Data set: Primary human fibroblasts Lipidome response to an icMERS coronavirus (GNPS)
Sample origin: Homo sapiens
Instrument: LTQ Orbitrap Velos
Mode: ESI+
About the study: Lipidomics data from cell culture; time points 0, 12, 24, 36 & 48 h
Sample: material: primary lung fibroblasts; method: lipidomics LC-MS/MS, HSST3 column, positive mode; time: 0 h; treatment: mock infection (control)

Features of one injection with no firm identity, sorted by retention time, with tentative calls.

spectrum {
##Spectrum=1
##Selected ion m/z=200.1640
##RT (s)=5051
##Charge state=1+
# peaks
97.0757: 26
98.0962: 133 "C6H12N+"
99.0802: 32
116.1066: 800 "C6H14NO+ (C5H8O lost)"
139.1224: 370
140.1062: 91 "C8H14NO+ (C3H8O lost)"
140.1257: 262
158.1169: 999 "C8H16NO2+ (C3H6 lost)"
158.1517: 27
200.1640: 366 "C11H22NO2+ (precursor)"
}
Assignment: C11H22NO2+; most likely C11H21NO2 as [M+H]+. No structure assigned. Estimated probability 0.74.

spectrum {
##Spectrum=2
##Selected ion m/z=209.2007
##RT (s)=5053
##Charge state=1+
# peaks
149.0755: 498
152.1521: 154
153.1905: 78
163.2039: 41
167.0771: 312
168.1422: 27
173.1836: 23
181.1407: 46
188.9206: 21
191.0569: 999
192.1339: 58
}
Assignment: Ion formula C13H25N2+; adduct and structure open. A better scan would help confirm this. Some main peaks are unassigned, so the spectrum may be mixed.

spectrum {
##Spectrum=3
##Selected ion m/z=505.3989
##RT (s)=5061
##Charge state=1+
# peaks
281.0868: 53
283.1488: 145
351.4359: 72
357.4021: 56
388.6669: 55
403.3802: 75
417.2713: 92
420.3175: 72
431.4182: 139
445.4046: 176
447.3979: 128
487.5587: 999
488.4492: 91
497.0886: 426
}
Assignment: Ion formula probably C30H53N2O4+. A better scan would help confirm this.

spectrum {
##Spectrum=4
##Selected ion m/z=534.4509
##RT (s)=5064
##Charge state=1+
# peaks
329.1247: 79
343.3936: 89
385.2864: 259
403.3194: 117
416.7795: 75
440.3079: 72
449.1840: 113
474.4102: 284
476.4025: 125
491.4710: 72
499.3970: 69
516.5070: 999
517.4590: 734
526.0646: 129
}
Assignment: Ion formula probably C33H60NO4+. A better scan would help confirm this.

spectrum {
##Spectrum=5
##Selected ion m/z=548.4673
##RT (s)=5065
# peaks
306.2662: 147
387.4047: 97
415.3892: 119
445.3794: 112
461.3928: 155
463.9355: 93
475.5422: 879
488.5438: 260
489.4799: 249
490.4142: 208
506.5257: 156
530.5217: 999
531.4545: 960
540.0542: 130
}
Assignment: Ion formula probably C34H62NO4+. Some main peaks are unassigned, so the spectrum may be mixed.

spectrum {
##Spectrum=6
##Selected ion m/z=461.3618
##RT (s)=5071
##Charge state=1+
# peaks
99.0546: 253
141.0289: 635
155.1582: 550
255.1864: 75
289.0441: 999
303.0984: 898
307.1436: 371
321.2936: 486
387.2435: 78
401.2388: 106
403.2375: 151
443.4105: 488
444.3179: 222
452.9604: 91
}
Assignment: Ion formula probably C29H49O4+. A better scan would help confirm this. Some main peaks are unassigned, so the spectrum may be mixed.

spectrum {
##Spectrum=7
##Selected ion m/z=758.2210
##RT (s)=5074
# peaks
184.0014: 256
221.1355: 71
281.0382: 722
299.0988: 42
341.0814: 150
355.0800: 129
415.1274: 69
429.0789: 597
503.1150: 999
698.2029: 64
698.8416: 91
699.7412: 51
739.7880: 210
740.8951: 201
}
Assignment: Likely siloxane background ion. A better scan would help confirm this. Estimated probability 0.93.

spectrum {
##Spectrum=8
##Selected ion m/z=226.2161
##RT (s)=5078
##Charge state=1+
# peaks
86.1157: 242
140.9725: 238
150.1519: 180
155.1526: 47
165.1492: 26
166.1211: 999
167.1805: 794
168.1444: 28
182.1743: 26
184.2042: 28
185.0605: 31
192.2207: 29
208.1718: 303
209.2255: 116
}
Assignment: Ion formula probably C14H28NO+. A better scan would help confirm this. Some main peaks are unassigned, so the spectrum may be mixed.

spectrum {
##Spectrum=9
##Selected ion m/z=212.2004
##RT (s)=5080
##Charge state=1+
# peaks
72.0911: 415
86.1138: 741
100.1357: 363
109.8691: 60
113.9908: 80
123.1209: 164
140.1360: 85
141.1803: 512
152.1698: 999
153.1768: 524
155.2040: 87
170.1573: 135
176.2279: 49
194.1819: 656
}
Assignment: Ion formula probably C13H26NO+. Some main peaks are unassigned, so the spectrum may be mixed.

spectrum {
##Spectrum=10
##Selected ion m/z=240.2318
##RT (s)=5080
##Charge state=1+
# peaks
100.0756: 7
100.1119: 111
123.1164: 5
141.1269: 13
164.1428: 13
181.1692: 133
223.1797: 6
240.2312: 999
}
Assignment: Ion formula probably C15H30NO+.

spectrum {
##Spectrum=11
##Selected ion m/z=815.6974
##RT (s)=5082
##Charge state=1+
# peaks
184.0149: 999 "C7H7NO3P+"
630.6955: 63
657.7691: 46
699.6777: 37
738.7217: 37
741.6935: 37
753.9088: 36
755.2240: 36
755.9243: 63
756.5734: 82
779.8346: 42
780.8597: 38
797.8241: 643
799.6858: 46
}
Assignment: A weak lead: SM 42:1;O2, C47H95N2O6P, [M+H]+. Estimated probability 0.58.

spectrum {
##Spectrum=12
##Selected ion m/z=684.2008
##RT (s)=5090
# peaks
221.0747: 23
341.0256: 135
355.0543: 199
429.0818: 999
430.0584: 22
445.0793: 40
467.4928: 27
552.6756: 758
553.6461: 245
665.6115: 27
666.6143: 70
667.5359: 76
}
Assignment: Likely siloxane background ion. A better scan would help confirm this. Estimated probability 0.93.

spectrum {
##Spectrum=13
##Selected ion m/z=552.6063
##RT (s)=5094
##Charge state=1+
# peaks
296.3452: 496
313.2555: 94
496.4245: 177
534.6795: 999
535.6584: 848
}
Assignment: Ion formula probably C37H78NO+. A better scan would help confirm this.

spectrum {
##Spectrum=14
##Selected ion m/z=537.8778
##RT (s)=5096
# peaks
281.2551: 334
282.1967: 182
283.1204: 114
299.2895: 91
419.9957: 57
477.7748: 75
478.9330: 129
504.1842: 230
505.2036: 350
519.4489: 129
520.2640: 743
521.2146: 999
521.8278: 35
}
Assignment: Likely inorganic or metal-containing ion. A better scan would help confirm this. Estimated probability 0.78.

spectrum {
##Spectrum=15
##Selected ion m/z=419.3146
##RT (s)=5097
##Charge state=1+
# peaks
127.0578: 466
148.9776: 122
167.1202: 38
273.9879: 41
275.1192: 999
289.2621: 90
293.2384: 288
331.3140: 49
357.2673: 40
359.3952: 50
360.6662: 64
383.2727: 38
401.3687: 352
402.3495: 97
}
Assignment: Ion formula probably C26H43O4+. A better scan would help confirm this. Some main peaks are unassigned, so the spectrum may be mixed.

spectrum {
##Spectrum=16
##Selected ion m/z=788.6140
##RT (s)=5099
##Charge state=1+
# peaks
184.1116: 999 "C13H14N+"
589.7455: 37
603.6552: 334
700.8468: 42
703.7245: 39
728.1605: 58
728.8939: 142
730.8379: 90
742.6643: 36
745.6382: 52
753.7745: 56
769.8700: 75
770.8484: 255
771.6918: 204
}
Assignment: A weak lead: PC 36:1, C44H86NO8P, [M+H]+. Estimated probability 0.58.

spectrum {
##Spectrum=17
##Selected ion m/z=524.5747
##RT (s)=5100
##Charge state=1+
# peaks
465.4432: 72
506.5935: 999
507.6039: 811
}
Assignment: Ion formula probably C35H74NO+.

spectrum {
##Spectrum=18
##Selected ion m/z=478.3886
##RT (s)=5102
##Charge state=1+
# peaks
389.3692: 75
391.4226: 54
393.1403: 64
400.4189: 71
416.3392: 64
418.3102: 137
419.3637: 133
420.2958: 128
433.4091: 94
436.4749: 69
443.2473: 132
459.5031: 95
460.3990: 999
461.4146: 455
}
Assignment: Ion formula probably C29H52NO4+. A better scan would help confirm this.

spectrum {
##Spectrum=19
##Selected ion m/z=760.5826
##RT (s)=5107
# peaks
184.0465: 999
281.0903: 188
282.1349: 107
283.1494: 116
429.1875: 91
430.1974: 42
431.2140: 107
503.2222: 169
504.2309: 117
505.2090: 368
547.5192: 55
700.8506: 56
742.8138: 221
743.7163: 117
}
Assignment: Ion formula probably C42H83NO8P+.

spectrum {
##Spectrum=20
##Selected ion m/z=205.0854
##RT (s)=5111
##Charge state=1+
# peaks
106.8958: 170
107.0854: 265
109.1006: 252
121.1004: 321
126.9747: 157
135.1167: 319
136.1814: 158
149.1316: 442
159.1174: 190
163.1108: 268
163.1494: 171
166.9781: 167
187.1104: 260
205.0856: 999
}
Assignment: Ion formula probably C12H13O3+. The call may need more than this one scan.

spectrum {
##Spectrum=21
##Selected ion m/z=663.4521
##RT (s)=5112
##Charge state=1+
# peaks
439.2017: 112 "C26H32O4P+"
495.2638: 999 "C30H40O4P+"
551.3265: 749 "C34H48O4P+"
607.3891: 229 "C38H56O4P+ (C4H8 lost)"
663.4541: 35 "C42H64O4P+ (precursor)"
}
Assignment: Likely Tris(2,4-di-tert-butylphenyl)phosphate, CC(C)(C)c1ccc(OP(=O)(Oc2ccc(C(C)(C)C)cc2C(C)(C)C)Oc2ccc(C(C)(C)C)cc2C(C)(C)C)c(C(C)(C)C)c1 or a close isomer (C42H63O4P, [M+H]+). Class: Organic phosphoric acids and derivatives. Estimated probability 0.75.
Ranked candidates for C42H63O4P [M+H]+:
  Tris(2,4-di-tert-butylphenyl)phosphate, CC(C)(C)c1ccc(OP(=O)(Oc2ccc(C(C)(C)C)cc2C(C)(C)C)Oc2ccc(C(C)(C)C)cc2C(C)(C)C)c(C(C)(C)C)c1 49%
  tris(3,5-ditert-butylphenyl) phosphate, CC(C)(C)c1cc(OP(=O)(Oc2cc(C(C)(C)C)cc(C(C)(C)C)c2)Oc2cc(C(C)(C)C)cc(C(C)(C)C)c2)cc(C(C)(C)C)c1 4%
  not listed 47%

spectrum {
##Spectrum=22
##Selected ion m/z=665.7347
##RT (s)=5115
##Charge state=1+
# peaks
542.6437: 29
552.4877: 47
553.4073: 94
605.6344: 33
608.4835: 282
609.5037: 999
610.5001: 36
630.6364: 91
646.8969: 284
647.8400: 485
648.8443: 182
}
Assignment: Likely inorganic or metal-containing ion. A better scan would help confirm this. Estimated probability 0.78.

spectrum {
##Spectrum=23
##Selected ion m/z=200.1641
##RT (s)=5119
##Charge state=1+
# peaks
97.0758: 27
98.0962: 135 "C6H12N+"
99.0802: 26
116.1067: 819 "C6H14NO+ (C5H8O lost)"
139.1226: 359
140.1064: 101 "C8H14NO+ (C3H8O lost)"
140.1259: 221
158.1170: 999 "C8H16NO2+ (C3H6 lost)"
158.1522: 28
200.1640: 376 "C11H22NO2+ (precursor)"
}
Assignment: C11H22NO2+; most likely C11H21NO2 as [M+H]+. No structure assigned. Estimated probability 0.74.

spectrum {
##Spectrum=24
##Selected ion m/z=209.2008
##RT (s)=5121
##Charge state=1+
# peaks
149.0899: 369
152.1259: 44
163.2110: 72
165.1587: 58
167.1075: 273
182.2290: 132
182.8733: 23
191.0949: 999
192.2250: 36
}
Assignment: Ion formula C13H25N2+; adduct and structure open. A better scan would help confirm this. Some main peaks are unassigned, so the spectrum may be mixed.

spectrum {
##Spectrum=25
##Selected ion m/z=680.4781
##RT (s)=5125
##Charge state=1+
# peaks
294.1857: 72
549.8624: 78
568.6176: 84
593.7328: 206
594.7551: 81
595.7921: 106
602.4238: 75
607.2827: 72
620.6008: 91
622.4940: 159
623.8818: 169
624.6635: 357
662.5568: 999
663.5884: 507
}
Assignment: Ion formula probably C42H67NO4P+. This ion alone may not settle the call.

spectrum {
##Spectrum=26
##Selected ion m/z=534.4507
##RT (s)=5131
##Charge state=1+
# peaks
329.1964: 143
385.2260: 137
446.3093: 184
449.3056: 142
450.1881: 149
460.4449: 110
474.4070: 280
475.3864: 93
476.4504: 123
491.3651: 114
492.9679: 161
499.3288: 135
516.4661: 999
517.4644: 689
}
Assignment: Ion formula probably C33H60NO4+. A better scan would help confirm this.

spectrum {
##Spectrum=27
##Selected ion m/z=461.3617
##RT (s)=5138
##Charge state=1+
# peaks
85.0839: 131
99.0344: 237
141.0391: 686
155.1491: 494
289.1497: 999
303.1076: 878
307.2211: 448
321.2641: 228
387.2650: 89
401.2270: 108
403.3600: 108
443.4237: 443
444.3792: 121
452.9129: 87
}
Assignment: Ion formula probably C29H49O4+. A better scan would help confirm this. Some main peaks are unassigned, so the spectrum may be mixed.

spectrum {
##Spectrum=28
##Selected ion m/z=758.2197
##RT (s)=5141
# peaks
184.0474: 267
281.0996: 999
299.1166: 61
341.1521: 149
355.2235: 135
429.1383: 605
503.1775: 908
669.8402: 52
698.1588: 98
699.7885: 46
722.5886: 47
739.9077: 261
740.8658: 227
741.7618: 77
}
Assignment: Likely siloxane background ion. A better scan would help confirm this. Estimated probability 0.93.

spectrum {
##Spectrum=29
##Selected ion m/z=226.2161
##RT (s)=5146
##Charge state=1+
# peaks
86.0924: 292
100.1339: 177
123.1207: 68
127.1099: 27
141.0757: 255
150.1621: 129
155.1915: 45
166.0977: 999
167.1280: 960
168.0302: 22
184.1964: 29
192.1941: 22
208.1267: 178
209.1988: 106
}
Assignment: Ion formula probably C14H28NO+. A better scan would help confirm this. Some main peaks are unassigned, so the spectrum may be mixed.
